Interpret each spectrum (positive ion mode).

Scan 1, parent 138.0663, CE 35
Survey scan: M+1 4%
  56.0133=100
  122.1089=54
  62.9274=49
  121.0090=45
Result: C6H8N3O+; most likely C6H7N3O as [M+H]+. No structure assigned. Some main peaks are unassigned, so the spectrum may be mixed. It comes off at 1237 s.

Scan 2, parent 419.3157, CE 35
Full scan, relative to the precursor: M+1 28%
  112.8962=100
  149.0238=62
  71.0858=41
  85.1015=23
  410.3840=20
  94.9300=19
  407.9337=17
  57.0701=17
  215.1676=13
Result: Ion formula probably C26H43O4+. This scan alone may not settle the call. Some main peaks are unassigned, so the spectrum may be mixed. It comes off at 1238 s.

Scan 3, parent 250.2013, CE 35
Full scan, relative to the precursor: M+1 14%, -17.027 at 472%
  57.0339=100 C3H5O+ (C9H23NO3 lost)
  59.0495=40 C3H7O+ (C9H21NO3 lost)
  176.8758=16
  157.1224=16 C9H17O2+ (C3H11NO2 lost)
  114.8933=11
  115.0756=8 C6H11O2+ (C6H17NO2 lost)
  51.0753=6
  205.9229=5
  151.1816=5
  53.0573=5
  69.9180=5
Result: Ion formula probably C12H28NO4+. It comes off at 1237 s.
Possible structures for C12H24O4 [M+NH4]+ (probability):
- C=CCOCC(C)OCC(C)OCC(C)O, p=31%
- 2-[2-(2-prop-2-enoxypropoxy)propoxy]propan-1-ol, C=CCOC(C)COC(C)COC(C)CO, p=5%
- not listed, p=64%

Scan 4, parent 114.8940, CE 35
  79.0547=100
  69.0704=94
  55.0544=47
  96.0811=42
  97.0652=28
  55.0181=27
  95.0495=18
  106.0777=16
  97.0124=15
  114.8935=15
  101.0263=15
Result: Unassigned. It comes off at 1237 s.

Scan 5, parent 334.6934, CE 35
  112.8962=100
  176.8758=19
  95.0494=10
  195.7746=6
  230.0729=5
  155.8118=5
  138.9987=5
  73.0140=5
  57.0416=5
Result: Reads as inorganic or metal-containing ion. This scan alone may not settle the call. It comes off at 1237 s.

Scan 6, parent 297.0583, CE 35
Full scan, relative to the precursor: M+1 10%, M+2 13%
  116.0533=100 C5H10NS+ (C4H7NO5S lost)
  88.0220=72 C3H6NS+
  148.0253=31
  160.9017=23
  59.9905=23 CH2NS+
  190.8199=12
  94.9299=12
  99.1130=9
  52.9126=9
  59.9841=9
Result: Ion formula probably C9H17N2O5S2+. It comes off at 1238 s.

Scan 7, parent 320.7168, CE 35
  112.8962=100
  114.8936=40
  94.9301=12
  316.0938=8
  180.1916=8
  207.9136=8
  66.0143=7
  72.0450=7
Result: Reads as inorganic or metal-containing ion. This scan alone may not settle the call. It comes off at 1238 s.

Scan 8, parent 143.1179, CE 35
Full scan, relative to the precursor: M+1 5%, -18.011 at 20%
  143.1185=100 C7H15N2O+ precursor
  125.1077=44 C7H13N2+ (H2O lost)
  84.0813=32 C5H10N+ (C2H5NO lost)
  71.0606=23 C3H7N2+ (C4H8O lost)
  55.9134=19
Result: C7H15N2O+; most likely C7H14N2O as [M+H]+. No structure assigned. It comes off at 1237 s.
Possible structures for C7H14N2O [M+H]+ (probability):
- 2-(2-methyl-4,5-dihydro-1H-imidazol-5-yl)propan-1-ol, CC1=NCC(C(C)CO)N1, p=15%
- 3-(3-hydroxybutan-2-ylamino)propanenitrile, CC(O)C(C)NCCC#N, p=4%
- not listed, p=81%

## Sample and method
Organism or sample type: Vibrio cholerae
MS platform: Thermo Fusion Orbitrap
Strain: N16961 background
Material: bacterial cells
Method: hilic pos
Run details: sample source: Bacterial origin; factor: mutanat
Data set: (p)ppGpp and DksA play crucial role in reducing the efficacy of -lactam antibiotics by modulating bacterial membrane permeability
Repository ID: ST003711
